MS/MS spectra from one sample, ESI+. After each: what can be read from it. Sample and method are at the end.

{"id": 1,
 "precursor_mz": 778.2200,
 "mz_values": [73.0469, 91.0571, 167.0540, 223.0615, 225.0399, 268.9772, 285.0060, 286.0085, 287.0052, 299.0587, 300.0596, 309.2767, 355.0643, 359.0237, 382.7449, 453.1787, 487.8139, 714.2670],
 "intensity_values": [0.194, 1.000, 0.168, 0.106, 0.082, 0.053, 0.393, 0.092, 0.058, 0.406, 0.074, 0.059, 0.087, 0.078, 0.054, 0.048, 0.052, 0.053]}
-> Reads as siloxane background ion. Confidence 0.95. Eluted at 17.9 min.

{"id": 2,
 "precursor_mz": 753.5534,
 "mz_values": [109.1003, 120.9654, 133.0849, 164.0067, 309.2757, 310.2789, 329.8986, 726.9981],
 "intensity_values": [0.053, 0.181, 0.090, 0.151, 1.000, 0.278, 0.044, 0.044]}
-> Fragments with one fitting formula: 133.0849 C6H13O3+, 109.1003 C8H13+. No formula scored well. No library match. Eluted at 17.9 min.

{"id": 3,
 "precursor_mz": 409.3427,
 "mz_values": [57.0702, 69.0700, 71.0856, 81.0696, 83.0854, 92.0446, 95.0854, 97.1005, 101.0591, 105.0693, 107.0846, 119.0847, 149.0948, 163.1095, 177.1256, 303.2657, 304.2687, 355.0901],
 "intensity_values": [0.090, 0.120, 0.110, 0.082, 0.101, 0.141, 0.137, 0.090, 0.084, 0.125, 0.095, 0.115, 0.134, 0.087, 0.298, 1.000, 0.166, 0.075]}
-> Tentative formulas, best first: C29H45O+ 0.80. Assuming C29H45O+: main product ions: 303.2657 C21H35O+, 177.1256 C12H17O+, 149.0948 C10H13O+, 119.0847 C9H11+, 107.0846 C8H11+, 105.0693 C8H9+, 97.1005 C7H13+, 95.0854 C7H11+, 83.0854 C6H11+, 81.0696 C6H9+, 71.0856 C5H11+, 69.0700 C5H9+, 57.0702 C4H9+. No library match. Eluted at 18.0 min.

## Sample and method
Organism: Theonella swinhoei
Instrument: Q Exactive
Strain: yellow chemotype
Project: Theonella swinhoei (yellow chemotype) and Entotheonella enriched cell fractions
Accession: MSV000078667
